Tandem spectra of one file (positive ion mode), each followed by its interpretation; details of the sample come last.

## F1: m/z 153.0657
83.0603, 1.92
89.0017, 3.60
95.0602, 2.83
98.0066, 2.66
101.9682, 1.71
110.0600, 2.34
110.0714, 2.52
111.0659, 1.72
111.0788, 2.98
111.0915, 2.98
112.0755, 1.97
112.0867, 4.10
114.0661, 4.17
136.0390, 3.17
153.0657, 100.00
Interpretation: Ion C7H9N2O2+, likely [M+H]+ of C7H8N2O2; structure open. It comes off at 11.5 min.

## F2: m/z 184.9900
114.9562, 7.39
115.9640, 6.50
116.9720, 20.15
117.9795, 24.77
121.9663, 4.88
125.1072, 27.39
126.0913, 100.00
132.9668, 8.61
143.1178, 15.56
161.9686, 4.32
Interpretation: Reads as inorganic or metal-containing ion. It comes off at 11.5 min.

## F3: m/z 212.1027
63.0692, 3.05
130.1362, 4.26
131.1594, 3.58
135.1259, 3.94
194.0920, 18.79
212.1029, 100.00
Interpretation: Best ion formula, uncertain: C9H14N3O3+. It comes off at 11.5 min.
Peak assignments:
  212.1029: precursor
  194.0920: C9H12N3O2+ (H2O lost)

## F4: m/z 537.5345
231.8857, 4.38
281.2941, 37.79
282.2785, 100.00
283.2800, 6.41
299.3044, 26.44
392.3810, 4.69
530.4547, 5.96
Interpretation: Tentatively N-[2-(hexadecanoylamino)ethyl]hexadecanamide, CCCCCCCCCCCCCCCC(=O)NCCNC(=O)CCCCCCCCCCCCCCC or a related isomer (C34H68N2O2, [M+H]+). Likely class: Fatty Acyls. It comes off at 11.6 min.
Peak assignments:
  299.3044: C18H39N2O+
  282.2785: C18H36NO+
  281.2941: C18H37N2+
Ranked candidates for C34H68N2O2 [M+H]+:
  N-[2-(hexadecanoylamino)ethyl]hexadecanamide, CCCCCCCCCCCCCCCC(=O)NCCNC(=O)CCCCCCCCCCCCCCC, p=68%
  other, p=32%

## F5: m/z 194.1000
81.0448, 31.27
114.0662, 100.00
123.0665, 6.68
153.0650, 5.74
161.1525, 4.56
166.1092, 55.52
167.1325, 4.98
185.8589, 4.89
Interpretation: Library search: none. Formula: undetermined. Low-mass fragments fit 114.0662 C4H8N3O+, 81.0448 C4H5N2+. It comes off at 11.6 min.

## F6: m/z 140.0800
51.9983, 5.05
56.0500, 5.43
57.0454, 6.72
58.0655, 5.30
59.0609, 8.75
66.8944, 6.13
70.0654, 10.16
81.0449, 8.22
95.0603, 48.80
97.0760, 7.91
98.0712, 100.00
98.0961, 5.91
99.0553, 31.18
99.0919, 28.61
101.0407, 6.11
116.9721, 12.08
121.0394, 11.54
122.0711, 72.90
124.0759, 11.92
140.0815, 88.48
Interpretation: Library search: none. Formula: undetermined. Low-mass fragments fit 122.0711 C6H8N3+, 99.0553 C4H7N2O+, 98.0712 C4H8N3+, 97.0760 C5H9N2+, 95.0603 C5H7N2+, 70.0654 C4H8N+, 59.0609 C2H7N2+, 58.0655 C3H8N+, 57.0454 C2H5N2+, 56.0500 C3H6N+. It comes off at 11.6 min.

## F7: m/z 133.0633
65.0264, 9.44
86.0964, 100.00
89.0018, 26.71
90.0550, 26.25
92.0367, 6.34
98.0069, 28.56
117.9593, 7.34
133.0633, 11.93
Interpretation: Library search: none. Formula: undetermined. Low-mass fragments fit 86.0964 C5H12N+. Often a marker: 86.0964 (leucine or isoleucine immonium); isomers are possible. It comes off at 11.7 min.

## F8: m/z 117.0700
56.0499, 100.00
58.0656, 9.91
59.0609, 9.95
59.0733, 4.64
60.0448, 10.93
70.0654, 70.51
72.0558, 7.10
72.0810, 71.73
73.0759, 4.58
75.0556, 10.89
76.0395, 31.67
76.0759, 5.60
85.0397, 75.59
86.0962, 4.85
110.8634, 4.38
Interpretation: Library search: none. Formula: undetermined. It comes off at 11.7 min.

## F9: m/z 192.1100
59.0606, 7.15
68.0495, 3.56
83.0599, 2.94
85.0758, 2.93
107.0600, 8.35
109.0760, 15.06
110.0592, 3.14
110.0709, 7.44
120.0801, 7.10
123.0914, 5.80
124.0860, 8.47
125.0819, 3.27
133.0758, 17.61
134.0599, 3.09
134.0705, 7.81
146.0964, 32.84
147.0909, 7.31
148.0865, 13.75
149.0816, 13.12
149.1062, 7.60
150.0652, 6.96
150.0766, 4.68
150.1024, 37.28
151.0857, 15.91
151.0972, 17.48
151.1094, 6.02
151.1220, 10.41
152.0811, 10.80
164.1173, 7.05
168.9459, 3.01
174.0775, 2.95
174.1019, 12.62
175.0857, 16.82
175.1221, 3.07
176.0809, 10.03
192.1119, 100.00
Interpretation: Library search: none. Formula: undetermined. Low-mass fragments fit 150.1024 C8H12N3+, 148.0865 C8H10N3+, 134.0705 C7H8N3+, 125.0819 C5H9N4+, 123.0914 C7H11N2+, 110.0709 C5H8N3+, 109.0760 C6H9N2+, 85.0758 C4H9N2+, 83.0599 C4H7N2+, 68.0495 C4H6N+, 59.0606 C2H7N2+. Often a marker: 110.0709 (histidine immonium); isomers are possible. It comes off at 11.7 min.

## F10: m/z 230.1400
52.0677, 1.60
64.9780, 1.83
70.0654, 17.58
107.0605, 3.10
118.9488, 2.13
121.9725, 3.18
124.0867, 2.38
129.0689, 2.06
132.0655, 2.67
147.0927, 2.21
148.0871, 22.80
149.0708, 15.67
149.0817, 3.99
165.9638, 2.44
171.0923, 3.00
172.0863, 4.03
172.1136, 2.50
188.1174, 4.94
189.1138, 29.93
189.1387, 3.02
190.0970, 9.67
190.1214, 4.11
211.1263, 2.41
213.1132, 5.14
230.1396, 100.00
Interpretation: Best ion formula, uncertain: C12H16N5+. It comes off at 11.7 min.
Peak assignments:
  230.1396: precursor
  213.1132: C12H13N4+ (NH3 lost)
  190.1214: C10H14N4+•
  189.1138: C10H13N4+ (C2H3N lost)
  188.1174: C11H14N3+ (CH2N2 lost)
  172.0863: C10H10N3+ (C2H6N2 lost)
  171.0923: C11H11N2+ (CH5N3 lost)
  149.0817: C7H9N4+ (C5H7N lost)
  148.0871: C8H10N3+ (C4H6N2 lost)
  124.0867: C6H10N3+
  107.0605: C6H7N2+
  70.0654: C4H8N+

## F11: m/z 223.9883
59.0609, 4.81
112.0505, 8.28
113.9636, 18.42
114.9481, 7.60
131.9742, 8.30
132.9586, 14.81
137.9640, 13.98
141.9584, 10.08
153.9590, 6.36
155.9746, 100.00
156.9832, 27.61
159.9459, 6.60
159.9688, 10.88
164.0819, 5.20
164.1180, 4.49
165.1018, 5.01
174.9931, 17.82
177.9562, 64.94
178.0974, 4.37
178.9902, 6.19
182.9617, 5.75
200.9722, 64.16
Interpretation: Reads as inorganic or metal-containing ion. It comes off at 11.8 min.

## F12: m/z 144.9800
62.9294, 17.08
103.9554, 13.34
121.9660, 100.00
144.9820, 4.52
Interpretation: Reads as inorganic or metal-containing ion. This scan alone may not settle the call. It comes off at 11.8 min.

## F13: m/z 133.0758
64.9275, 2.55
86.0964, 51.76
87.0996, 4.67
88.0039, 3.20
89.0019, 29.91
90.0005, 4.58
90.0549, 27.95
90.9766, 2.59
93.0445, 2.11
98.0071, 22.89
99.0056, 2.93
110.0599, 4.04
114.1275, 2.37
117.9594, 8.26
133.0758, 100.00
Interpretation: Best ion formula, uncertain: C8H9N2+. The call may need more than this one scan. Some main peaks are unassigned, so the spectrum may be mixed. It comes off at 11.8 min.

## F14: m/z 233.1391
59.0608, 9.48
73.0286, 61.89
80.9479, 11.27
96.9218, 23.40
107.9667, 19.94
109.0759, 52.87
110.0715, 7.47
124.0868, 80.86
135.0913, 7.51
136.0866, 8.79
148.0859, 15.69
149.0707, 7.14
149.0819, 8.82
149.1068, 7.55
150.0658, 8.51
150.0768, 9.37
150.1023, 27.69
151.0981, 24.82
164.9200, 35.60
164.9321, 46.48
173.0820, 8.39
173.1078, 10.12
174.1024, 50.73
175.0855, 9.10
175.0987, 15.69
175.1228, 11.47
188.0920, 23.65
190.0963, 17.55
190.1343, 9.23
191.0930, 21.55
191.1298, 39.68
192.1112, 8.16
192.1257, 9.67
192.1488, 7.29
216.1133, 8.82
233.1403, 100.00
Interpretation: Best ion formula, uncertain: C12H17N4O+. This scan alone may not settle the call. It comes off at 11.8 min.
Peak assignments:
  233.1403: precursor
  216.1133: C12H14N3O+ (NH3 lost)
  192.1257: C11H16N2O+•
  191.1298: C10H15N4+ (C2H2O lost)
  191.0930: C9H11N4O+ (C3H6 lost)
  190.1343: C11H16N3+ (HNCO lost)
  175.1228: C11H15N2+ (CH2N2O lost)
  175.0987: C11H13NO+•
  175.0855: C10H11N2O+ (C2H6N2 lost)
  174.1024: C10H12N3+ (C2H5NO lost)
  173.1078: C11H13N2+ (CH4N2O lost)
  173.0820: C9H9N4+ (C3H8O lost)
  151.0981: C7H11N4+ (C5H6O lost)
  150.1023: C8H12N3+ (C4H5NO lost)
  150.0658: C7H8N3O+ (C5H9N lost)
  149.1068: C9H13N2+ (C3H4N2O lost)
  149.0819: C7H9N4+ (C5H8O lost)
  149.0707: C8H9N2O+ (C4H8N2 lost)
  148.0859: C8H10N3+ (C4H7NO lost)
  136.0866: C7H10N3+ (C5H7NO lost)
  135.0913: C8H11N2+ (C4H6N2O lost)
  124.0868: C6H10N3+
  110.0715: C5H8N3+
  109.0759: C6H9N2+
  59.0608: C2H7N2+

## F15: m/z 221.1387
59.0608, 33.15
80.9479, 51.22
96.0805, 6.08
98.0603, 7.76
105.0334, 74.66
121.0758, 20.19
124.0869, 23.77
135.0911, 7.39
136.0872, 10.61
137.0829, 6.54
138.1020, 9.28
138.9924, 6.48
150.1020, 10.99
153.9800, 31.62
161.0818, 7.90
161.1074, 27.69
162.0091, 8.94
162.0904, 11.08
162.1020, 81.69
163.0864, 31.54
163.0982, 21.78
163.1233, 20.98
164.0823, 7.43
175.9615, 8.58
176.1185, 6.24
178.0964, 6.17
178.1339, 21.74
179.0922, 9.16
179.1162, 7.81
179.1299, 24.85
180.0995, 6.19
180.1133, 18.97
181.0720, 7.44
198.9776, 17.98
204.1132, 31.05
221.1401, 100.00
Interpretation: Best ion formula, uncertain: C11H17N4O+. Another ion of the same compound would help confirm this. It comes off at 11.8 min.
Peak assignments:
  221.1401: precursor
  204.1132: C11H14N3O+ (NH3 lost)
  180.1133: C9H14N3O+ (C2H3N lost)
  179.0922: C8H11N4O+ (C3H6 lost)
  178.1339: C10H16N3+ (HNCO lost)
  178.0964: C9H12N3O+ (C2H5N lost)
  176.1185: C10H14N3+ (CH3NO lost)
  164.0823: C8H10N3O+ (C3H7N lost)
  163.1233: C10H15N2+ (CH2N2O lost)
  163.0982: C8H11N4+ (C3H6O lost)
  163.0864: C9H11N2O+ (C2H6N2 lost)
  162.1020: C9H12N3+ (C2H5NO lost)
  162.0904: C10H12NO+ (CH5N3 lost)
  161.1074: C10H13N2+ (CH4N2O lost)
  161.0818: C8H9N4+ (C3H8O lost)
  150.1020: C8H12N3+ (C3H5NO lost)
  138.1020: C7H12N3+ (C4H5NO lost)
  137.0829: C6H9N4+ (C5H8O lost)
  136.0872: C7H10N3+ (C4H7NO lost)
  135.0911: C8H11N2+ (C3H6N2O lost)
  124.0869: C6H10N3+ (C5H7NO lost)
  121.0758: C7H9N2+
  105.0334: C7H5O+
  98.0603: C5H8NO+
  96.0805: C6H10N+
  59.0608: C2H7N2+

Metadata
Species: Homo sapiens
MS platform: Q Exactive
Preparation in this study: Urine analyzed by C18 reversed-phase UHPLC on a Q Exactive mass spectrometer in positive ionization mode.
Method: C18 RP-UHPLC positive mode, Q Exactive
Material: urine
Clinical group: healthy
Dataset: SEED Grants - - Urine
